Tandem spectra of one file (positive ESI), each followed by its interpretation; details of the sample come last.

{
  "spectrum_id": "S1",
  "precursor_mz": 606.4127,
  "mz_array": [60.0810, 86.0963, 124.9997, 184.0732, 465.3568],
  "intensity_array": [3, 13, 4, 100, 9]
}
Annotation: Likely formula C31H60NO8P ([M+H]+, ion C31H61NO8P+). Class: Glycerophospholipids. This scan alone may not settle the call. Confidence 0.84. CE 27.5.

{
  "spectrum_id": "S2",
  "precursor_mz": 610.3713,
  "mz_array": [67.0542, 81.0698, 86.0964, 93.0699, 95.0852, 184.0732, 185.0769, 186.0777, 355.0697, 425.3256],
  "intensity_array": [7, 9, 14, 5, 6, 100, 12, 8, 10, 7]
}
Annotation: Peaks explained: 425.3256 C25H45O5+, 95.0852 C7H11+, 93.0699 C7H9+, 86.0964 C5H12N+, 81.0698 C6H9+, 67.0542 C5H7+. Likely formula C29H56NO10P ([M+H]+, ion C29H57NO10P+). Class: Glycerophospholipids. Confidence 0.85. CE 27.5.

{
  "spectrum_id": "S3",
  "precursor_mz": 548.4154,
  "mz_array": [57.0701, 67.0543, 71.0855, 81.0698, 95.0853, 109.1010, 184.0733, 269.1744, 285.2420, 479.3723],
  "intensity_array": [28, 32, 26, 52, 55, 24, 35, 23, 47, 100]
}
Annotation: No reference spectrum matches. Formula candidates: C29H58NO8+ 0.73. Under C29H58NO8+: fragments: 285.2420 C17H33O3+, 95.0853 C7H11+, 81.0698 C6H9+, 67.0543 C5H7+. CE 27.5.

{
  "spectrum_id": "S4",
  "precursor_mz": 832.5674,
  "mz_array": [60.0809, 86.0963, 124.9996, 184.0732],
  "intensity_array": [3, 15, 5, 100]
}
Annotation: Peaks explained: 124.9996 C2H6O4P+, 86.0963 C5H12N+. Tentative composition C44H83NO11P+. Class: Glycerophospholipids. Confidence 0.72. CE 27.5.

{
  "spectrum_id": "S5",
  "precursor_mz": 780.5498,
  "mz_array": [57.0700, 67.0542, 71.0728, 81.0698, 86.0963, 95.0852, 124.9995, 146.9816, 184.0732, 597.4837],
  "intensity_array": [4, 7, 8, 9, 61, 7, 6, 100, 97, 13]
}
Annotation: Main product ions: 146.9816 C2H5NaO4P+, 95.0852 C7H11+, 86.0963 C5H12N+, 81.0698 C6H9+. Tentative composition C42H80NNaO8P+. Confidence 0.88. CE 27.5.

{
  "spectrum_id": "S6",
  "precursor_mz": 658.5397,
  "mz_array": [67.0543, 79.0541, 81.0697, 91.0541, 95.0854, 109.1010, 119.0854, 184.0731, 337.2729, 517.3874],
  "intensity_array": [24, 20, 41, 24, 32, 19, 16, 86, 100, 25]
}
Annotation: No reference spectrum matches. No formula scored well. Fragments with one fitting formula: 119.0854 C9H11+, 109.1010 C8H13+, 95.0854 C7H11+, 91.0541 C7H7+, 81.0697 C6H9+, 79.0541 C6H7+, 67.0543 C5H7+. CE 27.5.

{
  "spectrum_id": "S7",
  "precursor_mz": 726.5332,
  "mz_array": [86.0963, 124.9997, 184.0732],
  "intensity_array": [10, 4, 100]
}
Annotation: Tentative composition C41H75NO7P+. The selected precursor is its M+2 isotope peak. Confidence 0.78. CE 27.5.

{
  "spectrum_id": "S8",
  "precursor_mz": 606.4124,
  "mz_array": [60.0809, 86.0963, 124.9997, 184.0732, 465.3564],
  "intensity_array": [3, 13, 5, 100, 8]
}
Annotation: Likely formula C31H60NO8P ([M+H]+, ion C31H61NO8P+). This scan alone may not settle the call. Confidence 0.90. CE 27.5.

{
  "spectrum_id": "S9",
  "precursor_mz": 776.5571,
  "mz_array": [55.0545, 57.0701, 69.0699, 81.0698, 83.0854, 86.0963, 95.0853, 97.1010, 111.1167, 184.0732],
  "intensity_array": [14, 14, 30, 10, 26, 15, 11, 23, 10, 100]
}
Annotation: Fragment formulas: 97.1010 C7H13+, 86.0963 C5H12N+, 83.0854 C6H11+, 69.0699 C5H9+, 57.0701 C4H9+, 55.0545 C4H7+. Tentative composition C45H79NO7P+. Class: Glycerophospholipids. Confidence 0.71. CE 27.5.

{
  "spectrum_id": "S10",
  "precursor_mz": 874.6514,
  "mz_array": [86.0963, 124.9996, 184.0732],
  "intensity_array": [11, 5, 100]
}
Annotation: Fragment formulas: 124.9996 C2H6O4P+, 86.0963 C5H12N+. Probably PC 40:2;O2, C48H92NO10P, as [M+H]+. Confidence 0.74. CE 27.5.

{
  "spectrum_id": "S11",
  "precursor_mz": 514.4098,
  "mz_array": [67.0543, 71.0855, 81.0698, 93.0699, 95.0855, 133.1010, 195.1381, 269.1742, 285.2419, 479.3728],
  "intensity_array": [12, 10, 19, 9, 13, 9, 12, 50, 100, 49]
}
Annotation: Main product ions: 479.3728 C29H51O5+, 285.2419 C17H33O3+, 269.1742 C15H25O4+, 195.1381 C12H19O2+, 95.0855 C7H11+, 81.0698 C6H9+. Tentative composition C29H56NO6+. CE 27.5.

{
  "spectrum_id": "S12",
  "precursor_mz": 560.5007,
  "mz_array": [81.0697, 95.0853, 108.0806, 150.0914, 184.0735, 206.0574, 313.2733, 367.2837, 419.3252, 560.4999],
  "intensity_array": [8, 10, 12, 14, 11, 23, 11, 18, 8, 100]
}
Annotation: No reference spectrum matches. No formula scored well. Fragments with one fitting formula: 150.0914 C9H12NO+, 108.0806 C7H10N+, 95.0853 C7H11+, 81.0697 C6H9+. CE 27.5.

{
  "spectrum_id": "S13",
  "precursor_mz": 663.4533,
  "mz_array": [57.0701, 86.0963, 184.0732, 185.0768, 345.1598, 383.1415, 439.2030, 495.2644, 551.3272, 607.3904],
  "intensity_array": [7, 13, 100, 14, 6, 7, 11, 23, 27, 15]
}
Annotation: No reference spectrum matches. No formula scored well. Losses from the precursor: C4H8 to 607.3904. Fragments with one fitting formula: 86.0963 C5H12N+, 57.0701 C4H9+. CE 27.5.

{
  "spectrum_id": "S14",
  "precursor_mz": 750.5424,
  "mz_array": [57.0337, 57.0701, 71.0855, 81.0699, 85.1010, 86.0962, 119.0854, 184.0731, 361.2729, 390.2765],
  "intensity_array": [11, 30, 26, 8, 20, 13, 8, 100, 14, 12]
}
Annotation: Peaks explained: 361.2729 C23H37O3+, 85.1010 C6H13+, 71.0855 C5H11+, 57.0701 C4H9+. Tentative composition C43H77NO7P+. Confidence 0.82. CE 27.5.

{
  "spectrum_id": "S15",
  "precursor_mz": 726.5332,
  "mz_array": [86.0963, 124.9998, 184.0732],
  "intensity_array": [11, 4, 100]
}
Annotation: Probably PE O-36:5, C41H74NO7P, as [M+H]+. The selected precursor is its M+2 isotope peak. Confidence 0.78. CE 27.5.

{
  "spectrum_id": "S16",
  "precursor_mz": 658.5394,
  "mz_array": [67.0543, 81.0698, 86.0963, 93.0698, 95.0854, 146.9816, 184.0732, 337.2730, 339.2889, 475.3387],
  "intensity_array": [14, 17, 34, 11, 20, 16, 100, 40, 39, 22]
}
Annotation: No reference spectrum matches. No formula scored well. Fragments with one fitting formula: 95.0854 C7H11+, 93.0698 C7H9+, 86.0963 C5H12N+, 81.0698 C6H9+, 67.0543 C5H7+. CE 27.5.

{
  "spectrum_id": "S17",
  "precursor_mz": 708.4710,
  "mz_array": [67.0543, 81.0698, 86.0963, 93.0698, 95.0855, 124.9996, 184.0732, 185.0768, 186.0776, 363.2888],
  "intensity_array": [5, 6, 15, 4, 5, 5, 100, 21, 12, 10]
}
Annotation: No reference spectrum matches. No formula scored well. Fragments with one fitting formula: 86.0963 C5H12N+, 81.0698 C6H9+, 67.0543 C5H7+. CE 27.5.

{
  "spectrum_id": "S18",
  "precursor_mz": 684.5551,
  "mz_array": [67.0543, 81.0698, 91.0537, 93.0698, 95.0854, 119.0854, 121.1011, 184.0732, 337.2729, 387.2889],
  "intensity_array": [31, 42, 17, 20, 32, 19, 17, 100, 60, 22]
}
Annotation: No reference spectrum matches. No formula scored well. Fragments with one fitting formula: 119.0854 C9H11+, 95.0854 C7H11+, 93.0698 C7H9+, 91.0537 C7H7+, 81.0698 C6H9+, 67.0543 C5H7+. CE 27.5.

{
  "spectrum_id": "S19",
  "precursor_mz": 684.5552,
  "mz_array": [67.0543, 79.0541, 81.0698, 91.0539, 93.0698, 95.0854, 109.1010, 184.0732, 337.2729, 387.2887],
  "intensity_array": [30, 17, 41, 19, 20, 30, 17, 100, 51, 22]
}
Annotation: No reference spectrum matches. No formula scored well. Fragments with one fitting formula: 109.1010 C8H13+, 95.0854 C7H11+, 93.0698 C7H9+, 91.0539 C7H7+, 81.0698 C6H9+, 79.0541 C6H7+, 67.0543 C5H7+. CE 27.5.

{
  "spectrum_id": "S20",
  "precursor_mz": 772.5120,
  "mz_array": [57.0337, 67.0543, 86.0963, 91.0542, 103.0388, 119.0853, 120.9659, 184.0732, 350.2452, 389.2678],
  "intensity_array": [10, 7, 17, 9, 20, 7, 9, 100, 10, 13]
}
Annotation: Fragment formulas: 389.2678 C24H37O4+, 103.0388 C4H7O3+, 86.0963 C5H12N+, 57.0337 C3H5O+. Probably PS 35:3, C41H74NO10P, as [M+H]+. Confidence 0.77. CE 27.5.

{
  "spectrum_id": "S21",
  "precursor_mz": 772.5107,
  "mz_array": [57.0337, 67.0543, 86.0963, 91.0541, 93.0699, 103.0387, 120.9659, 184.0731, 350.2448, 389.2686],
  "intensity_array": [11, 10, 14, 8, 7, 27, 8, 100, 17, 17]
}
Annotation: Fragment formulas: 389.2686 C24H37O4+, 350.2448 C17H37NO4P+, 103.0387 C4H7O3+, 86.0963 C5H12N+. Probably PS 35:3, C41H74NO10P, as [M+H]+. Confidence 0.77. CE 27.5.

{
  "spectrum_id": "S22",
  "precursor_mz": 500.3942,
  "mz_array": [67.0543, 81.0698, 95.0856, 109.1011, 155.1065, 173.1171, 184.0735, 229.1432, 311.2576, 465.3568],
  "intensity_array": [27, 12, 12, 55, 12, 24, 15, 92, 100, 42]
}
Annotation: Likely formula C28H50O6 ([M+NH4]+, ion C28H54NO6+). Class: Glycerolipids. Confidence 0.97. CE 27.5.

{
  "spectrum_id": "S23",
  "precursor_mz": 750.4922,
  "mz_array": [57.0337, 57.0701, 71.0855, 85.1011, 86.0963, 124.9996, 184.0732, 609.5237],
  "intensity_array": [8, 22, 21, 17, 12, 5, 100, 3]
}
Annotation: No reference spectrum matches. Formula candidates: C38H73NO11P+ 0.13. Fragments with one fitting formula: 86.0963 C5H12N+, 85.1011 C6H13+, 71.0855 C5H11+, 57.0701 C4H9+, 57.0337 C3H5O+. CE 27.5.

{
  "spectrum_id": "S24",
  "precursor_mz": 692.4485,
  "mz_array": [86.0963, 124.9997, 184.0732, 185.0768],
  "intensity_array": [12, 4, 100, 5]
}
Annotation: Main product ions: 124.9997 C2H6O4P+, 86.0963 C5H12N+. Tentative composition C35H67NO10P+. CE 27.5.

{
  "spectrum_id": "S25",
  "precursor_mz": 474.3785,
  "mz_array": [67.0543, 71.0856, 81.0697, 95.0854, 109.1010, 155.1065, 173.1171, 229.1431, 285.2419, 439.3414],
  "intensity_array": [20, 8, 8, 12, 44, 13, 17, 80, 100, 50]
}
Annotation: Assigned ions: 439.3414 C26H47O5+, 285.2419 C17H33O3+, 229.1431 C12H21O4+. Tentative composition C26H52NO6+. CE 27.5.

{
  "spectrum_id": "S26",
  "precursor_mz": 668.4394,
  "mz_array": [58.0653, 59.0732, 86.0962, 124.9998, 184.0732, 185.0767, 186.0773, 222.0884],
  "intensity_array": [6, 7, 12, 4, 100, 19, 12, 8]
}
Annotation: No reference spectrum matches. No formula scored well. Fragments with one fitting formula: 86.0962 C5H12N+, 58.0653 C3H8N+. CE 27.5.

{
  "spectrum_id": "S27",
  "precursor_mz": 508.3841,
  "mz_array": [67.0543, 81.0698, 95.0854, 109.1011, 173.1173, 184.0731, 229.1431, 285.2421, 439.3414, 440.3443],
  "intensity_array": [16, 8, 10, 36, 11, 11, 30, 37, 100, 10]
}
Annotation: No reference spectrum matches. Formula candidates: C26H54NO8+ 0.77. If right, neutral C26H50O8, [M+NH4]+. Under C26H54NO8+: fragment formulas: 285.2421 C17H33O3+, 229.1431 C12H21O4+, 109.1011 C8H13+. CE 27.5.

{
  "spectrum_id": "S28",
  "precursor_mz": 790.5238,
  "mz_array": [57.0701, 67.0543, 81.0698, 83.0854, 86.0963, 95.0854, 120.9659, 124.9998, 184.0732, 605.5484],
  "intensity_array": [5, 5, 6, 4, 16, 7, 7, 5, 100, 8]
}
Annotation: Fragments: 605.5484 C39H73O4+, 95.0854 C7H11+, 86.0963 C5H12N+, 81.0698 C6H9+. Tentative composition C41H77NO11P+. Confidence 0.76. CE 27.5.
Structure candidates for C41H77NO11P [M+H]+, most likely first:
- CCCCCCCCCCCCCCC(=O)OCC(COP(=O)(O)OCC[N+](C)(C)C)OC(=O)CC=CCC1C(O)CC(O)C1C=CC(O)CCCCC, p=0.10
- CCCCCCCCCCCCCCC(=O)OC(COC(=O)CC=CCC1C(O)CC(O)C1C=CC(O)CCCCC)COP(=O)(O)OCC[N+](C)(C)C, p=0.08
- CCCCCCCCCCCCCCCC(=O)OCC(COP(=O)(O)OCC[N+](C)(C)C)OC(=O)CCCCCCCC(C=CC=O)OC1CCCCO1, p=0.05
- not listed, p=0.77

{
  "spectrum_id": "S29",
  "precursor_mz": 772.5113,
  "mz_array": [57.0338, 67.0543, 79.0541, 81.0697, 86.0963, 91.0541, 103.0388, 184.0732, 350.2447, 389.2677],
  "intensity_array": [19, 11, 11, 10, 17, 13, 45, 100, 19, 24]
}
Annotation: Fragments: 389.2677 C24H37O4+, 350.2447 C17H37NO4P+, 103.0388 C4H7O3+, 91.0541 C7H7+, 86.0963 C5H12N+, 57.0338 C3H5O+. Probably PS 35:3, C41H74NO10P, as [M+H]+. Confidence 0.77. CE 27.5.

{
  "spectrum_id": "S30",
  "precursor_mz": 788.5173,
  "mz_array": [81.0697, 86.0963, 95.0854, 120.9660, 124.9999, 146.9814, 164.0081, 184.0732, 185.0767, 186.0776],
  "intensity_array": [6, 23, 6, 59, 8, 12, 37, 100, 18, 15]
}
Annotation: Fragments: 164.0081 C2H8NNaO4P+, 146.9814 C2H5NaO4P+, 86.0963 C5H12N+. Tentative composition C43H76NNaO8P+. Class: Glycerophospholipids. Confidence 0.71. CE 27.5.
